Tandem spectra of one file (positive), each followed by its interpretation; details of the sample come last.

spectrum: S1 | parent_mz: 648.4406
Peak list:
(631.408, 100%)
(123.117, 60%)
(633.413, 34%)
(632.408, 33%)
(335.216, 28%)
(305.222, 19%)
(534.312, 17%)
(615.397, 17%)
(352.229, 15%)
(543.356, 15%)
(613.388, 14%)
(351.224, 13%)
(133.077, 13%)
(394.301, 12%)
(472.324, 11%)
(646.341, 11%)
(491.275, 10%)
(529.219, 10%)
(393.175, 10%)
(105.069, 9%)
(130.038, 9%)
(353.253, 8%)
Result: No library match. No confident formula. Mass differences fit NH3 to 631.408. Low-mass fragments fit 123.117 C9H15+. tR 1093 s.

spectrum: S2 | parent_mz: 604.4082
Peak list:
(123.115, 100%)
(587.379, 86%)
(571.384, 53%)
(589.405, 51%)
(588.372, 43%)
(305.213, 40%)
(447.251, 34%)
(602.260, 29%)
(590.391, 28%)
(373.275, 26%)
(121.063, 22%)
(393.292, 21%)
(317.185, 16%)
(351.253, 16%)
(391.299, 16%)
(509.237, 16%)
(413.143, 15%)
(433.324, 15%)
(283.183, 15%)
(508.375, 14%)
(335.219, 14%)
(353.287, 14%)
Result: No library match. No confident formula. Mass differences fit NH3 to 587.379. tR 1094 s.

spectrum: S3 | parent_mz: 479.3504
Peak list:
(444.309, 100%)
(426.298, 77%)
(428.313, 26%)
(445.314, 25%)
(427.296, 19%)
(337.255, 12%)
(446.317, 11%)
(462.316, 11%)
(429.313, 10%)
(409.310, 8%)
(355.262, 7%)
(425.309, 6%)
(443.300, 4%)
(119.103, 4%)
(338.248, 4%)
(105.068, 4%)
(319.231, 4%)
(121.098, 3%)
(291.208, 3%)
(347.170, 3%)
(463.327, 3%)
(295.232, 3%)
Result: Best ion formula, uncertain: C27H47N2O5+. Confidence 0.62. tR 1095 s.
Peak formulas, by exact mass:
462.316 = C27H44NO5+
444.309 = C27H42NO4+
427.296 = C26H39N2O3+
426.298 = C27H40NO3+
355.262 = C24H35O2+

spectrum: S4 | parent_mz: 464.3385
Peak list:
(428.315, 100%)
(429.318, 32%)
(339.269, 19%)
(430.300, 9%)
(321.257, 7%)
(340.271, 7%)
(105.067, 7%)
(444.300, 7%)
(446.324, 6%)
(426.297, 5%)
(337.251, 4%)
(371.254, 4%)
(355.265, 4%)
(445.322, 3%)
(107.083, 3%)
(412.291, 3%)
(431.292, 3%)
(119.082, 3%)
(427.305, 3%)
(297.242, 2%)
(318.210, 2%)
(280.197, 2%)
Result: [M+H]+ of C27H45NO5; probably CC(CCC(=O)NCCC(=O)O)C1CCC2C3CCC4CC(O)CCC4(C)C3CC(O)C12C or a near isomer. Class: Steroids and steroid derivatives. Confidence 0.72. tR 1096 s.
Peak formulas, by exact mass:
446.324 = C27H44NO4+
428.315 = C27H42NO3+
339.269 = C24H35O+
321.257 = C24H33+

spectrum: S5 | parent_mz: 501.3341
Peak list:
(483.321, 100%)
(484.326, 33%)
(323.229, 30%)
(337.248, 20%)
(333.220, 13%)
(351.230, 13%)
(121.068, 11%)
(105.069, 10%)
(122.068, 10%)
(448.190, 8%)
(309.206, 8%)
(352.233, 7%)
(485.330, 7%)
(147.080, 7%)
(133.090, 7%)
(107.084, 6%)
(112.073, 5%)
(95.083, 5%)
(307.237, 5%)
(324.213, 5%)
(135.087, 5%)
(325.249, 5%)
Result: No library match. Formula candidates: C26H49N2O5S+ (score 0.20, explains 86%). Mass differences fit H2O to 483.321. tR 1096 s.

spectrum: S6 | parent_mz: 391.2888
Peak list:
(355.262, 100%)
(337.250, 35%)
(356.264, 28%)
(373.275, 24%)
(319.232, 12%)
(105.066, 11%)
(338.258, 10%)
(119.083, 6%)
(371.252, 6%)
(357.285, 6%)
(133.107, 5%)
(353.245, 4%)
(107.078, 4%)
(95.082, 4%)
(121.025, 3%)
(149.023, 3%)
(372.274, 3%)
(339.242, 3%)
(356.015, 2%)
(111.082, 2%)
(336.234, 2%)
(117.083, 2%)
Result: [M+H-H2O]+ of C24H40O5; probably cholic acid, CC(CCC(=O)O)C1CCC2C3C(O)CC4CC(O)CCC4(C)C3CC(O)C12C or a near isomer. Class: Steroids and steroid derivatives. Confidence 0.73. tR 1097 s.
Peak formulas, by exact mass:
373.275 = C24H37O3+
355.262 = C24H35O2+
337.250 = C24H33O+
119.083 = C9H11+
Candidates, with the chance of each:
30% Apocholic acid, CC(CCC(=O)O)C1CCC2=C3CCC4CC(O)CCC4(C)C3CC(O)C21C as [M+H]+
17% cholic acid, CC(CCC(=O)O)C1CCC2C3C(O)CC4CC(O)CCC4(C)C3CC(O)C12C as [M+H-H2O]+
8% 3a,7k-chenodeoxy-cholic-acid, CC(CCC(=O)O)C1CCC2C3C(=O)CC4CC(O)CCC4(C)C3CCC12C as [M+H]+
6% 3beta-Hydroxy-11-oxo-5beta-cholan-24-oic Acid, CC(CCC(=O)O)C1CCC2C3CCC4CC(O)CCC4(C)C3C(=O)CC12C as [M+H]+
39% something else

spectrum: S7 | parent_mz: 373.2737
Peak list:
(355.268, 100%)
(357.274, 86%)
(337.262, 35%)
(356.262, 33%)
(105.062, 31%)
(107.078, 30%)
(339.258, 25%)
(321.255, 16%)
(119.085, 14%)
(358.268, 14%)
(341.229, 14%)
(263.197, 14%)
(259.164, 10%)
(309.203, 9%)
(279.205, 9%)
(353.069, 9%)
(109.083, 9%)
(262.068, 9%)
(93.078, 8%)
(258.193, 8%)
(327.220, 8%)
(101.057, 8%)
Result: Best ion formula, uncertain: C24H37O3+. A better scan would help confirm this. Some main peaks are unassigned, so the spectrum may be mixed. tR 1097 s.

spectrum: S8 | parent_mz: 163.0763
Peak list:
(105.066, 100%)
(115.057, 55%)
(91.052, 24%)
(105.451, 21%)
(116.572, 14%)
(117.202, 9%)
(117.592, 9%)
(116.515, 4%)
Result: Best ion formula, uncertain: C10H11O2+. Some main peaks are unassigned, so the spectrum may be mixed. tR 1108 s.

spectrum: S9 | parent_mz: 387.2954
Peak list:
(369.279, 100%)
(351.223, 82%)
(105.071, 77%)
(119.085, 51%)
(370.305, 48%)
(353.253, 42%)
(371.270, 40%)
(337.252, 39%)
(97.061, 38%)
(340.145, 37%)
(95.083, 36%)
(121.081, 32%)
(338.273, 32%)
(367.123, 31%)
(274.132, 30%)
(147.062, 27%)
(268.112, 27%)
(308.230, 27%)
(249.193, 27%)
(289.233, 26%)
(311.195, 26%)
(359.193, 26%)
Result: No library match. No confident formula. Mass differences fit H2O to 369.279. tR 1108 s.

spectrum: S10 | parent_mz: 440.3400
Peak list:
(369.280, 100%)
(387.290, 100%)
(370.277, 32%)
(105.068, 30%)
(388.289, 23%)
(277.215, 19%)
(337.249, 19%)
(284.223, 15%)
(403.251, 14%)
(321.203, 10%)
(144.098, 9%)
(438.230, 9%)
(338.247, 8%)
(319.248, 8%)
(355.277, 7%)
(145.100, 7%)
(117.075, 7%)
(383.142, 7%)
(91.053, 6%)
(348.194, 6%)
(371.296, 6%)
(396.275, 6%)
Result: C25H46NO5+; most likely C25H42O5 as [M+NH4]+. No structure assigned. Class: Steroids and steroid derivatives. Confidence 0.84. tR 1109 s.
Peak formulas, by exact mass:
396.275 = C22H38NO5+
387.290 = C25H39O3+
369.280 = C25H37O2+
338.247 = C23H32NO+
337.249 = C24H33O+
319.248 = C17H35O5+
284.223 = C16H30NO3+
277.215 = C18H29O2+
145.100 = C11H13+
105.068 = C8H9+
91.053 = C7H7+
Candidates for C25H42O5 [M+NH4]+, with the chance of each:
14% CC(CCC(=O)O)C1CCC2C1(C)C(O)CC1C3(C)CCC(O)CC3CC(O)C12C
11% CC(CC(C)C1CCC2C3C(O)CC4CC(O)CCC4(C)C3CC(O)C12C)C(=O)O
10% 7-Methyl-cholic acid, CC(CCC(=O)O)C1CCC2C3C(CC(O)C12C)C1(C)CCC(O)CC1CC3(C)O
9% Homocholic acid, CC(CCCC(=O)O)C1CCC2C3C(O)CC4CC(O)CCC4(C)C3CC(O)C12C
4% Cholic Acid, Methyl Ester, COC(=O)CCC(C)C1CCC2C3C(O)CC4CC(O)CCC4(C)C3CC(O)C12C
52% something else

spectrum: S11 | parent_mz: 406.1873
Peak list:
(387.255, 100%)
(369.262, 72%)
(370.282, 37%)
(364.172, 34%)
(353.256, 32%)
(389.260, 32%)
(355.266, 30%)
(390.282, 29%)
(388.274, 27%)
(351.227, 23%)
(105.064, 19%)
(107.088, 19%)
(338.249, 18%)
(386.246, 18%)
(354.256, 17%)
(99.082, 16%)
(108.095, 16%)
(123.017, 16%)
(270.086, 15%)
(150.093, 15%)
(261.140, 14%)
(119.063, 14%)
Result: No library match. No confident formula. Mass differences fit C2H2O to 364.172. Low-mass fragments fit 105.064 C3H9N2O2+. tR 1110 s.

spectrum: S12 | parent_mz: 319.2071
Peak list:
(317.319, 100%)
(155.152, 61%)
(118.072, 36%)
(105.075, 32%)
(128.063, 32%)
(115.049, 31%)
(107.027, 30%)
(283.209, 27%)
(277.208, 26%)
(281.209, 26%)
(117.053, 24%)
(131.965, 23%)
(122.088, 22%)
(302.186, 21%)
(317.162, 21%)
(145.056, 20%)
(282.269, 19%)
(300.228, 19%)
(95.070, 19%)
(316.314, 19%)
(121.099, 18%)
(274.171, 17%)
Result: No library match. No confident formula. Low-mass fragments fit 155.152 C9H19N2+, 117.053 C5H9O3+. tR 1111 s.

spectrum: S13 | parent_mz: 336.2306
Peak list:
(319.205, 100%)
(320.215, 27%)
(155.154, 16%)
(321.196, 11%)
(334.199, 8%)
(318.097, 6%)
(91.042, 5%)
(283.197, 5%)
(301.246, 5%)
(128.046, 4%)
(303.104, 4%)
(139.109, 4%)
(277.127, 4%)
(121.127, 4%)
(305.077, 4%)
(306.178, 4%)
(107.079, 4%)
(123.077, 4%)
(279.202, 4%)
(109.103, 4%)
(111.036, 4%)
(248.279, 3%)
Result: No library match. Formula candidates: C23H30NO+ (score 0.48, explains 34%). Low-mass fragments fit 155.154 C9H19N2+. tR 1112 s.

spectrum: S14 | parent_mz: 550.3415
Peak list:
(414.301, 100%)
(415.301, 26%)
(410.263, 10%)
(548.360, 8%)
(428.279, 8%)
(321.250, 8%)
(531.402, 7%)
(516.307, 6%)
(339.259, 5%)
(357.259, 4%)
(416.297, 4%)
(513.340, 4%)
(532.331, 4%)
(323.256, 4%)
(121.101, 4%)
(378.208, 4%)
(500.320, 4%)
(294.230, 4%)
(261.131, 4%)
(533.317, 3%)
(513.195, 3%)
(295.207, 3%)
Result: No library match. Formula candidates: C27H52NO8S+ (score 0.57, explains 86%). The first would be C27H51NO8S as [M+H]+. Assuming C27H52NO8S+: peaks explained: 532.331 C27H50NO7S+, 415.301 C23H43O6+. tR 1114 s.

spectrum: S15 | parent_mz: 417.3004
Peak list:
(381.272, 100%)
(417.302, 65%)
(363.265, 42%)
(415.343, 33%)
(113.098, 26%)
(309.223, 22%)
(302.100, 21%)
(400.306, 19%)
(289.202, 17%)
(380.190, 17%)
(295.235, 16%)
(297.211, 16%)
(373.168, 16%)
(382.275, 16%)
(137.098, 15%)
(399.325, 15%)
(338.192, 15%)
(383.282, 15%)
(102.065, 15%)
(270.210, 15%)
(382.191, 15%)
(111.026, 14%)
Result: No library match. No confident formula. Mass differences fit 3 H2O to 363.265. tR 1115 s.

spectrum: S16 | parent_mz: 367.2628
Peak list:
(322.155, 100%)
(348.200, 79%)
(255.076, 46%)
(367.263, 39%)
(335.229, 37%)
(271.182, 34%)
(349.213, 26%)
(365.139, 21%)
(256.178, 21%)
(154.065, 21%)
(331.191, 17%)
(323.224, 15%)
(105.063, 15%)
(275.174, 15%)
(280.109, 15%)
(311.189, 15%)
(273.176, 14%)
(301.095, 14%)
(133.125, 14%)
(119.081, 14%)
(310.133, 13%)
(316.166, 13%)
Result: Best ion formula, uncertain: C25H35O2+. Possibly formed in the source. Some main peaks are unassigned, so the spectrum may be mixed. tR 1118 s.

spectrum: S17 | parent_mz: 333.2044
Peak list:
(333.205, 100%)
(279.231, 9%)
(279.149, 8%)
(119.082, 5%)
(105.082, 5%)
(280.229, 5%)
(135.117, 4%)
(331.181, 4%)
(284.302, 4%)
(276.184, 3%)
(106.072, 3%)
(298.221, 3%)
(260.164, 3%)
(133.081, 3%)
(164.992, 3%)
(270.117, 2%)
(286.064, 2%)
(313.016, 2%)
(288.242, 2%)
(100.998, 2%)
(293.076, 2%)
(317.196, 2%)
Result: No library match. No confident formula. Low-mass fragments fit 135.117 C10H15+. tR 1119 s.

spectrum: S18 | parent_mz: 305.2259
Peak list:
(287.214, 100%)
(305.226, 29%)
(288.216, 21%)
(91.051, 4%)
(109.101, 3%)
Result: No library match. Formula candidates: C16H34O3P+ (score 0.75, explains 61%); C15H33N2O2S+ (score 0.08, explains 67%). The first would be C16H33O3P as [M+H]+. Mass differences fit H2O to 287.214. tR 1123 s.

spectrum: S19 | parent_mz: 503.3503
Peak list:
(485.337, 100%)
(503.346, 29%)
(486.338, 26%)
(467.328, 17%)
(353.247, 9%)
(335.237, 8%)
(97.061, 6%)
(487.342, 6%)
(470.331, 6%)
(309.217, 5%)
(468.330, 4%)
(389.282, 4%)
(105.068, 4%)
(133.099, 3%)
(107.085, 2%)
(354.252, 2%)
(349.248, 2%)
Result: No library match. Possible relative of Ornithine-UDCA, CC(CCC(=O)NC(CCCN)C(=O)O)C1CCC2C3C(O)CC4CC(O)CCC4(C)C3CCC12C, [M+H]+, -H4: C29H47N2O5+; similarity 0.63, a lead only. No confident formula. Mass differences fit H2O to 485.337, 2 H2O to 467.328. tR 1126 s.

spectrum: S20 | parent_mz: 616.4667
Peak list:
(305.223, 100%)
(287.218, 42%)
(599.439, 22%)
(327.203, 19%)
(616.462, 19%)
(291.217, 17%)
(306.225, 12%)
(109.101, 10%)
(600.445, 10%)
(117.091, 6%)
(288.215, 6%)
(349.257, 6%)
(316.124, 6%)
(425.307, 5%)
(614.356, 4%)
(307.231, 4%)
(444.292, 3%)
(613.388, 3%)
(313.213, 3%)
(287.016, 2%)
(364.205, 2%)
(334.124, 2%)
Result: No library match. Formula candidates: C36H62N3O5+ (score 0.22, explains 89%). Mass differences fit NH3 to 599.439. tR 1129 s.

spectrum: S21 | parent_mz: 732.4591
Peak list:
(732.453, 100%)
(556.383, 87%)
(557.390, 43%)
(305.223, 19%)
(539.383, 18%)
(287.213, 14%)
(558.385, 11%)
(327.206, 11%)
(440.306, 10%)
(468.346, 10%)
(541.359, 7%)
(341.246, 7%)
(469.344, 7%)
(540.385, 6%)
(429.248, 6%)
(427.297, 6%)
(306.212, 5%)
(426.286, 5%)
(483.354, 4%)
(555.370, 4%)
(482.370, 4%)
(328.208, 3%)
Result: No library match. Formula candidates: C41H67NO8P+ (score 0.13, explains 100%). tR 1130 s.

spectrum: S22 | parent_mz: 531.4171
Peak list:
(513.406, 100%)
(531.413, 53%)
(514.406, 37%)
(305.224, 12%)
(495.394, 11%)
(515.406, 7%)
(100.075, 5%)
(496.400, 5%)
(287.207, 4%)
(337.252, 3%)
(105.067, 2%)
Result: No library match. Formula candidates: C32H55N2O4+ (score 0.68, explains 80%). The first would be C32H54N2O4 as [M+H]+. Assuming C32H55N2O4+: assigned ions: 513.406 C32H53N2O3+, 495.394 C32H51N2O2+, 305.224 C18H29N2O2+, 100.075 C5H10NO+. Mass differences fit 2 H2O to 495.394. tR 1132 s.

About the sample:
Sample origin: Streptomyces
MS platform: micrOTOF-Q II
Preparation in this study: Cultivation in A1 liquid medium, ethyl acetate extraction, LC-MS on micrOTOF-Q II.
Strain: BRB-033
Extract: ethyl acetate
Material: bacterial culture extract
Method: micrOTOF-Q II
Medium: A1 liquid medium
Data set: Marine Bacteria from Sao / Brazil
Tags: Marine, Bacteria
